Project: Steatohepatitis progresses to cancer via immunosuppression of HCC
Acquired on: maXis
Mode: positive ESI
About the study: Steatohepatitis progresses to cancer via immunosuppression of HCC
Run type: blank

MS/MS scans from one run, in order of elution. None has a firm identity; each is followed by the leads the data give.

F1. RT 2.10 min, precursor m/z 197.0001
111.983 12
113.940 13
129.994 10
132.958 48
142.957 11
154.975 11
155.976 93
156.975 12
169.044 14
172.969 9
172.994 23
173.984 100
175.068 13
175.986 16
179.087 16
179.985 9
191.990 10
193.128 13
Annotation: Likely inorganic or metal-containing ion.

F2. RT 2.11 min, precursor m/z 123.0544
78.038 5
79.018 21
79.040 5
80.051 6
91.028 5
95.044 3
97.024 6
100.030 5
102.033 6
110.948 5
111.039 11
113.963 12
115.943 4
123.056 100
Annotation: Best ion formula, uncertain: C6H7N2O+. A better scan would help confirm this.

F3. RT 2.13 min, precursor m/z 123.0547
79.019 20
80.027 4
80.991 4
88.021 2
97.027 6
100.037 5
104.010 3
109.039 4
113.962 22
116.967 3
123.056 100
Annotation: Best ion formula, uncertain: C6H7N2O+. A better scan would help confirm this.

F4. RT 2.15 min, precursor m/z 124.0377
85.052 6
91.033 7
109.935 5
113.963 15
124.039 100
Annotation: Likely inorganic or metal-containing ion. A better scan would help confirm this.

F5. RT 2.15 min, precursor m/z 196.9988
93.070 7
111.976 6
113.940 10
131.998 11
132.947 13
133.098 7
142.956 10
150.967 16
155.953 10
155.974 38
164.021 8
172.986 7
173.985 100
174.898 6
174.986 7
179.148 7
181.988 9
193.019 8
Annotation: Likely inorganic or metal-containing ion. A better scan would help confirm this.

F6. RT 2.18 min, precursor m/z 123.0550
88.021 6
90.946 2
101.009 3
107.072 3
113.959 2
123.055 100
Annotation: Best ion formula, uncertain: C6H7N2O+. A better scan would help confirm this.

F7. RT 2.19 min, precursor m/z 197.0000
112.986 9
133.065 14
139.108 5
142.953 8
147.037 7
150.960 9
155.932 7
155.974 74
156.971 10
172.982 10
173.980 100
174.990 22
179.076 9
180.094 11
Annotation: Likely inorganic or metal-containing ion.

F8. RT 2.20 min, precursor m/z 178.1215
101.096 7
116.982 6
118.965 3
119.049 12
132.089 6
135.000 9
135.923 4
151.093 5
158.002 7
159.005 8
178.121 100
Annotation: The ion is C11H16NO+. A better scan would help confirm this.

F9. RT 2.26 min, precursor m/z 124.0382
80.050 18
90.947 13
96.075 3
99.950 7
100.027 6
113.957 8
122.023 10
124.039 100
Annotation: The ion is C6H6NO2+. A better scan would help confirm this.

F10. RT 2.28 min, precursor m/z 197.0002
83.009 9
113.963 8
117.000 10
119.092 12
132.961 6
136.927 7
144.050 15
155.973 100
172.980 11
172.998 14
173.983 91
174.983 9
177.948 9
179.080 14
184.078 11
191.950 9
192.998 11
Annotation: Likely inorganic or metal-containing ion.

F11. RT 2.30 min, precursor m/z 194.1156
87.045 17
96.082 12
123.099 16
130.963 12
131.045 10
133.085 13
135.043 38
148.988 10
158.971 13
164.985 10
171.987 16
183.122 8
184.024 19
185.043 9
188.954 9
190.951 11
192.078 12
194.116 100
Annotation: Best ion formula, uncertain: C11H16NO2+. A better scan would help confirm this.

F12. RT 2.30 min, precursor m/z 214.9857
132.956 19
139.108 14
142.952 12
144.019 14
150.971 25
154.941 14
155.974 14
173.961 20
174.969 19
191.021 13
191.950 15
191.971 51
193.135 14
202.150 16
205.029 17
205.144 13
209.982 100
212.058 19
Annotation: Likely inorganic or metal-containing ion. A better scan would help confirm this.

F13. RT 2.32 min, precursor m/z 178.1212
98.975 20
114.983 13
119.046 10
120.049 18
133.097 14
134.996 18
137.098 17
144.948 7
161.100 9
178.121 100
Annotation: Best ion formula, uncertain: C11H16NO+. A better scan would help confirm this.

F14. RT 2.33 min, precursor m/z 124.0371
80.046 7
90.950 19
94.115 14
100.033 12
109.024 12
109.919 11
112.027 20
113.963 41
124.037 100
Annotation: Likely inorganic or metal-containing ion. A better scan would help confirm this.

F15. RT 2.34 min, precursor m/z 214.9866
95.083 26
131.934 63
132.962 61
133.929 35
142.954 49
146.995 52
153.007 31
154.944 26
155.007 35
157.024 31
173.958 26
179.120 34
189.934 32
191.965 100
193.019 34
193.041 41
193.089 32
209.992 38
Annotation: Likely inorganic or metal-containing ion. A better scan would help confirm this.

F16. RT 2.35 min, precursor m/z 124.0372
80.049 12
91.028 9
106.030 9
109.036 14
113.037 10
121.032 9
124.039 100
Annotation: Likely inorganic or metal-containing ion. A better scan would help confirm this.

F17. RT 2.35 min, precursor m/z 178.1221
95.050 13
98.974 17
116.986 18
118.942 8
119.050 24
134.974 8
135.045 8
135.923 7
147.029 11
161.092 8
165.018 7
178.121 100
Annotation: Best ion formula, uncertain: C11H16NO+.

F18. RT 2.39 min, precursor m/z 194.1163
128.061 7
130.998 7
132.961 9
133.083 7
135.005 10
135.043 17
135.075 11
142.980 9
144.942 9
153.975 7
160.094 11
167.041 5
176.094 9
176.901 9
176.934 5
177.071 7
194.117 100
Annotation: Best ion formula, uncertain: C11H16NO2+. A better scan would help confirm this.

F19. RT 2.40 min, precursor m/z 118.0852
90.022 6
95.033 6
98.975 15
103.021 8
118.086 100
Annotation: Best ion formula, uncertain: C5H12NO2+. May be an in-source fragment.

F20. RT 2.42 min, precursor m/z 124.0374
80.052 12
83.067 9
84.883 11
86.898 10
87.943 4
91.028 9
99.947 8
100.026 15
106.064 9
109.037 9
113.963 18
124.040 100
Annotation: Likely inorganic or metal-containing ion. A better scan would help confirm this.

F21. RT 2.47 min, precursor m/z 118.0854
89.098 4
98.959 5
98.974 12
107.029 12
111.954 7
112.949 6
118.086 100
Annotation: Best ion formula, uncertain: C5H12NO2+. A better scan would help confirm this.

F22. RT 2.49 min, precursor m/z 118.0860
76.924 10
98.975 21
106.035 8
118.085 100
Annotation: Best ion formula, uncertain: C5H12NO2+.

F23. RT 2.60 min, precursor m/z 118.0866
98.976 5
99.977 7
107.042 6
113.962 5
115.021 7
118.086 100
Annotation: Best ion formula, uncertain: C5H12NO2+. A better scan would help confirm this.

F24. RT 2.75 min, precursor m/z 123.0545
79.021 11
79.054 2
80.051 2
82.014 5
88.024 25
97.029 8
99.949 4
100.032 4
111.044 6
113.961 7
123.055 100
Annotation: Best ion formula, uncertain: C6H7N2O+. A better scan would help confirm this.

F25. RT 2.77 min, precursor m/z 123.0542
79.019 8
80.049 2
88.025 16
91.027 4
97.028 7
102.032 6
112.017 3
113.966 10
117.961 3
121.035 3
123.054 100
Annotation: Best ion formula, uncertain: C6H7N2O+. A better scan would help confirm this.
